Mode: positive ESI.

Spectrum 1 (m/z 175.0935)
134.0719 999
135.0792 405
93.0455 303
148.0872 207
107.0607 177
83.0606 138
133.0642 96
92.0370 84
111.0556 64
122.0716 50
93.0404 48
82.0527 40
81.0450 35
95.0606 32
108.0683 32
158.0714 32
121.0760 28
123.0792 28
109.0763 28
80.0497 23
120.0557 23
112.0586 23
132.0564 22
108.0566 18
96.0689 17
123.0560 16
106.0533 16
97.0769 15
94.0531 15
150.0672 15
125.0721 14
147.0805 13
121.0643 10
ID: No formula scored well. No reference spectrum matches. It comes off at 708 s.

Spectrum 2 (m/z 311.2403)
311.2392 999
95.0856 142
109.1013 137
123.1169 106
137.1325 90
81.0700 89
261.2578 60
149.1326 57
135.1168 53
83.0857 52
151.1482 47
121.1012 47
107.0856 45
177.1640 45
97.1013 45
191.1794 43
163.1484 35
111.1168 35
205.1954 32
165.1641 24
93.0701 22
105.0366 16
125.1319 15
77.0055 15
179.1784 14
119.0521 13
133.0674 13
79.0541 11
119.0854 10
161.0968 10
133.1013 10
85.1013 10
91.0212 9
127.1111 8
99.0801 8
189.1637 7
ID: Fragments with one fitting formula: 165.1641 C12H21+, 163.1484 C12H19+, 151.1482 C11H19+, 149.1326 C11H17+, 137.1325 C10H17+, 135.1168 C10H15+, 123.1169 C9H15+, 121.1012 C9H13+, 111.1168 C8H15+, 109.1013 C8H13+, 107.0856 C8H11+, 99.0801 C6H11O+, 97.1013 C7H13+, 95.0856 C7H11+, 93.0701 C7H9+, 85.1013 C6H13+, 83.0857 C6H11+, 81.0700 C6H9+, 79.0541 C6H7+. Tentative formulas, best first: C19H35OS+, score 0.40. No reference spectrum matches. It comes off at 663 s.

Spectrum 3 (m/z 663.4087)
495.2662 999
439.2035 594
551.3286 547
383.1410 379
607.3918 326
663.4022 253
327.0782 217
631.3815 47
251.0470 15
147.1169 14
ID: Ion formula C32H64KO11+; adduct and structure open. This ion alone may not settle the call. Some main peaks are unassigned, so the spectrum may be mixed. It comes off at 669 s.

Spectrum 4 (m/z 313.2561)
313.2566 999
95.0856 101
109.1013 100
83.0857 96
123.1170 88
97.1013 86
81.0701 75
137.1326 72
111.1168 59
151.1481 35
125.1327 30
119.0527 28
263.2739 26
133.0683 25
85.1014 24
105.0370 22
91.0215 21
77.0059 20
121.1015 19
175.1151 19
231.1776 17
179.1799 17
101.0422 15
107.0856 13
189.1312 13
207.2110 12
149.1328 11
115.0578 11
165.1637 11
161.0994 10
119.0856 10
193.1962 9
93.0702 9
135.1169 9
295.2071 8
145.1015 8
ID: Tentative composition C19H37OS+. It comes off at 669 s.
Peak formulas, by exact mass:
313.2566 C19H37OS+ (precursor)
263.2739 C19H35+ (H2OS lost)
231.1776 C13H27OS+ (C6H10 lost)
207.2110 C15H27+
193.1962 C14H25+
189.1312 C10H21OS+
179.1799 C13H23+
175.1151 C9H19OS+
165.1637 C12H21+
161.0994 C8H17OS+
151.1481 C11H19+
149.1328 C11H17+
137.1326 C10H17+
135.1169 C10H15+
133.0683 C6H13OS+
125.1327 C9H17+
123.1170 C9H15+
121.1015 C9H13+
119.0856 C9H11+
119.0527 C5H11OS+
115.0578 C6H11S+
111.1168 C8H15+
109.1013 C8H13+
107.0856 C8H11+
105.0370 C4H9OS+
101.0422 C5H9S+
97.1013 C7H13+
95.0856 C7H11+
93.0702 C7H9+
91.0215 C3H7OS+
85.1014 C6H13+
83.0857 C6H11+
81.0701 C6H9+
77.0059 C2H5OS+

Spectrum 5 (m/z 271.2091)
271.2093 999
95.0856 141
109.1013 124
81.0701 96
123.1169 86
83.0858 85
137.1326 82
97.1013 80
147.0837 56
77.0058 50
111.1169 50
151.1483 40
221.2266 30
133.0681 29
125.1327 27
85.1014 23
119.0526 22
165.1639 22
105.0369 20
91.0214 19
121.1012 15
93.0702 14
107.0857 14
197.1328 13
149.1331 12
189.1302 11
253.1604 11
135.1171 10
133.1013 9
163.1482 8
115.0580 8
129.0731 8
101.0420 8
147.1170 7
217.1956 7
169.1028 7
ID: C16H31OS+; most likely C16H30OS as [M+H]+. No structure assigned. It comes off at 628 s.
Peak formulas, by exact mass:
271.2093 C16H31OS+ (precursor)
221.2266 C16H29+ (H2OS lost)
217.1956 C16H25+ (H6OS lost)
189.1302 C10H21OS+ (C6H10 lost)
165.1639 C12H21+
163.1482 C12H19+
151.1483 C11H19+
149.1331 C11H17+
147.1170 C11H15+
147.0837 C7H15OS+
137.1326 C10H17+
135.1171 C10H15+
133.1013 C10H13+
133.0681 C6H13OS+
129.0731 C7H13S+
125.1327 C9H17+
123.1169 C9H15+
121.1012 C9H13+
119.0526 C5H11OS+
115.0580 C6H11S+
111.1169 C8H15+
109.1013 C8H13+
107.0857 C8H11+
105.0369 C4H9OS+
101.0420 C5H9S+
97.1013 C7H13+
95.0856 C7H11+
93.0702 C7H9+
91.0214 C3H7OS+
85.1014 C6H13+
83.0858 C6H11+
81.0701 C6H9+
77.0058 C2H5OS+

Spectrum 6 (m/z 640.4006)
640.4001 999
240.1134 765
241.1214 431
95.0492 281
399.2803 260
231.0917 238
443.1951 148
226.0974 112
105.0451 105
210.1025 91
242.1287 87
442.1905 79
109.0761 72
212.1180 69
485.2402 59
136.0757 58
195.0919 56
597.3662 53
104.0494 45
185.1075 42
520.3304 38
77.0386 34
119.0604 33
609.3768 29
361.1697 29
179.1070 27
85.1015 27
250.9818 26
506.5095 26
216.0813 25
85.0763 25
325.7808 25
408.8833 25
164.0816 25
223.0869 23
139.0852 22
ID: Fragments with one fitting formula: 136.0757 C8H10NO+, 109.0761 C6H9N2+, 105.0451 C6H5N2+, 104.0494 C7H6N+, 95.0492 C6H7O+. No formula scored well. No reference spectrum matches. It comes off at 730 s.

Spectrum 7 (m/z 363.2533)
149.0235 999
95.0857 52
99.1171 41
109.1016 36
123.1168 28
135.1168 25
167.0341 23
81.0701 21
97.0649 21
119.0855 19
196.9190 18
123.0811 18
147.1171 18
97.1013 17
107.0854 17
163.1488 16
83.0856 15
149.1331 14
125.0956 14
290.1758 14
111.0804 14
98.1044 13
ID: Tentatively Diheptyl phthalate, CCCCCCCOC(=O)c1ccccc1C(=O)OCCCCCCC or a related isomer (C22H34O4, [M+H]+). It comes off at 688 s.
Peak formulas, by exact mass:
149.0235 C8H5O3+
99.1171 C7H15+
95.0857 C7H11+
Structure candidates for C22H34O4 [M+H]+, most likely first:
bis(2,4-dimethylpentan-3-yl) benzene-1,2-dicarboxylate, CC(C)C(OC(=O)c1ccccc1C(=O)OC(C(C)C)C(C)C)C(C)C 0.12
Diheptyl phthalate, CCCCCCCOC(=O)c1ccccc1C(=O)OCCCCCCC 0.08
Diisoheptyl phthalate, CC(C)CCCCOC(=O)c1ccccc1C(=O)OCCCCC(C)C 0.07
bis(2-ethylpentyl) benzene-1,2-dicarboxylate, CCCC(CC)COC(=O)c1ccccc1C(=O)OCC(CC)CCC 0.03
other 0.70

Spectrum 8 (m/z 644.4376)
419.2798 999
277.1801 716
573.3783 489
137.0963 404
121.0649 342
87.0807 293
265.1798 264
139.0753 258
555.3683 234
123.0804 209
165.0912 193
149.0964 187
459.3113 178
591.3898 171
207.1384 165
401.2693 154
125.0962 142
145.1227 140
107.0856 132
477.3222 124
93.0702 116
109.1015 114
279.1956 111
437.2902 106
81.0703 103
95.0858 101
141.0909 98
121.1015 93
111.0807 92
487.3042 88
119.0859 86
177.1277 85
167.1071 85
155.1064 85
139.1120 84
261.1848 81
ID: C34H62NO10+; most likely C34H58O10 as [M+NH4]+. No structure assigned. It comes off at 617 s.
Peak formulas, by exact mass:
591.3898 C34H55O8+ (2 H2O + NH3 lost)
573.3783 C34H53O7+ (H9NO3 lost)
555.3683 C34H51O6+ (H11NO4 lost)
437.2902 C25H41O6+
279.1956 C17H27O3+
277.1801 C17H25O3+
265.1798 C16H25O3+
261.1848 C17H25O2+
207.1384 C13H19O2+
177.1277 C12H17O+
167.1071 C10H15O2+
165.0912 C10H13O2+
155.1064 C9H15O2+
149.0964 C10H13O+
145.1227 C8H17O2+
141.0909 C8H13O2+
139.1120 C9H15O+
139.0753 C8H11O2+
137.0963 C9H13O+
125.0962 C8H13O+
123.0804 C8H11O+
121.1015 C9H13+
121.0649 C8H9O+
119.0859 C9H11+
111.0807 C7H11O+
109.1015 C8H13+
107.0856 C8H11+
95.0858 C7H11+
93.0702 C7H9+
87.0807 C5H11O+
81.0703 C6H9+

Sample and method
Source given for the study: environmental samples
Mass spectrometer: Q Exactive
Material: aerosol filter extract
Study: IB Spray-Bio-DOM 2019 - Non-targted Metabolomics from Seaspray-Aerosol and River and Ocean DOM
